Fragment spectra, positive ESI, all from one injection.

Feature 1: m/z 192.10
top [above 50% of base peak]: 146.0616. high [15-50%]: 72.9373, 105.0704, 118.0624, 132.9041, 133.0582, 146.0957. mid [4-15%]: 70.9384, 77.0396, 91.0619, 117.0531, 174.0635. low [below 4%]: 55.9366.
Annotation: Likely inorganic or metal-containing ion. This scan alone may not settle the call. The spectrum may be mixed. It comes off at 185 s.

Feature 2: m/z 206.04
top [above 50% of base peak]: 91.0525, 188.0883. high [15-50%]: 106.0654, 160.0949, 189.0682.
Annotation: Likely siloxane background ion. This scan alone may not settle the call. It comes off at 187 s.

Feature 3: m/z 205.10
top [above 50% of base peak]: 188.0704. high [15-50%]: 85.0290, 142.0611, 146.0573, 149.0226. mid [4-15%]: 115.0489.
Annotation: Likely inorganic or metal-containing ion. This scan alone may not settle the call. The spectrum may be mixed. It comes off at 186 s.

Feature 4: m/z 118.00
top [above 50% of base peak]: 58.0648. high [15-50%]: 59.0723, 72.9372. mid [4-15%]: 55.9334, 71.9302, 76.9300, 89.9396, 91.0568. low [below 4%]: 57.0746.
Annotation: Likely inorganic or metal-containing ion. It comes off at 185 s.

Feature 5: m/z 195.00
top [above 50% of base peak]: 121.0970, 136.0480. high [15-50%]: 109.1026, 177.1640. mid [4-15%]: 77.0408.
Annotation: Likely inorganic or metal-containing ion. This scan alone may not settle the call. It comes off at 186 s.

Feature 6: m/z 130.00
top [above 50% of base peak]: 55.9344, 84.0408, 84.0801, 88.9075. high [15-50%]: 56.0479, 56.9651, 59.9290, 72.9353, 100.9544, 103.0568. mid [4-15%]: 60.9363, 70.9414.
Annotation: Likely inorganic or metal-containing ion. It comes off at 186 s.

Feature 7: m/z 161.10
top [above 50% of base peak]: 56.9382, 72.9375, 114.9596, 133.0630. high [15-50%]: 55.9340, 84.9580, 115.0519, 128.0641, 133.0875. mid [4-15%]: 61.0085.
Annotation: Likely inorganic or metal-containing ion. This scan alone may not settle the call. It comes off at 185 s.

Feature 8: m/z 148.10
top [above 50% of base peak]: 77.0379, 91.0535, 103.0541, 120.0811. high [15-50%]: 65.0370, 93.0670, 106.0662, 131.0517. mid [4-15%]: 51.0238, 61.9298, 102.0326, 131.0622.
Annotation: Likely inorganic or metal-containing ion. This scan alone may not settle the call. It comes off at 185 s.

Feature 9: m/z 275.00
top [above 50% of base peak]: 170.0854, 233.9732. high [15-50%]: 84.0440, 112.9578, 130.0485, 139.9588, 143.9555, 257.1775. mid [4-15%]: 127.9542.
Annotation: Likely inorganic or metal-containing ion. This scan alone may not settle the call. It comes off at 186 s.

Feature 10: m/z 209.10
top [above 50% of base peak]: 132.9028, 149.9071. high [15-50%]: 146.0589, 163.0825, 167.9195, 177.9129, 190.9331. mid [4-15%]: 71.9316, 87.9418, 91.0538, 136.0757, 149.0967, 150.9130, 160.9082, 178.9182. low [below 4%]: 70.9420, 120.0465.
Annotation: Likely inorganic or metal-containing ion. It comes off at 186 s.

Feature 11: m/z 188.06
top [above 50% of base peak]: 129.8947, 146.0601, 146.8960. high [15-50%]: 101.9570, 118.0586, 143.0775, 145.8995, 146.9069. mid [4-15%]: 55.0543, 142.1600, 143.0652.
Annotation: Likely inorganic or metal-containing ion. This scan alone may not settle the call. It comes off at 187 s.

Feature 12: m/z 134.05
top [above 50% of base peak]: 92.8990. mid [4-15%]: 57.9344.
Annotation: Likely inorganic or metal-containing ion. This scan alone may not settle the call. It comes off at 187 s.

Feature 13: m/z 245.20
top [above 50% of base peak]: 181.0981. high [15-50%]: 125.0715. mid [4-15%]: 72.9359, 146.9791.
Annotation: Likely inorganic or metal-containing ion. This scan alone may not settle the call. It comes off at 186 s.

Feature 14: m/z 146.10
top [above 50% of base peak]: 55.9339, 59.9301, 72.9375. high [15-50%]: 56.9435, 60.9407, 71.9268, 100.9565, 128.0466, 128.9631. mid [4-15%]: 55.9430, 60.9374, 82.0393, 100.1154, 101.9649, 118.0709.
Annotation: Likely inorganic or metal-containing ion. It comes off at 185 s.

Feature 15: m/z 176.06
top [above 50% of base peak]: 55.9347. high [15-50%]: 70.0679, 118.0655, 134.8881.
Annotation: Likely inorganic or metal-containing ion. This scan alone may not settle the call. It comes off at 187 s.

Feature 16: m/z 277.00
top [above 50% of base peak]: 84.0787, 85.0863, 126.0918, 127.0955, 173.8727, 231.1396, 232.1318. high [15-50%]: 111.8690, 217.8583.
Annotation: Likely inorganic or metal-containing ion. This scan alone may not settle the call. It comes off at 186 s.

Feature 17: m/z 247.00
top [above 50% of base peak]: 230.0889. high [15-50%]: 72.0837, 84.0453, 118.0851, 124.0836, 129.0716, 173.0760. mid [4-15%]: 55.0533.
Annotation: Likely inorganic or metal-containing ion. This scan alone may not settle the call. It comes off at 186 s.

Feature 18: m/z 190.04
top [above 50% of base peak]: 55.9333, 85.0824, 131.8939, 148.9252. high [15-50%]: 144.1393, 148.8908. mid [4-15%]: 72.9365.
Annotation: Likely inorganic or metal-containing ion. This scan alone may not settle the call. It comes off at 187 s.

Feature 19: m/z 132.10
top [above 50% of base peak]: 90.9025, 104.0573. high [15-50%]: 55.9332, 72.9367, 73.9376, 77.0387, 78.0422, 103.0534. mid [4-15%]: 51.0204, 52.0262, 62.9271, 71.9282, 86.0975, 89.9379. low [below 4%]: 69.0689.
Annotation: Unassigned. The spectrum may be mixed. It comes off at 185 s.

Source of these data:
Organism: Mus musculus
Instrument: ABI Sciex 5600 TripleTOF
Study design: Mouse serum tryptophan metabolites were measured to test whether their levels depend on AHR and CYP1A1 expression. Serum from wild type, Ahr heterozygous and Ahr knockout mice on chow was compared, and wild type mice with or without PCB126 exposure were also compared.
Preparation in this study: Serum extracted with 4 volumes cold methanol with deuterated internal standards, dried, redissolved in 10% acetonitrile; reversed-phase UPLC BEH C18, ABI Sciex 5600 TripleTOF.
Material: serum
Treatment: none (chow diet)
Genotype: wild type
Run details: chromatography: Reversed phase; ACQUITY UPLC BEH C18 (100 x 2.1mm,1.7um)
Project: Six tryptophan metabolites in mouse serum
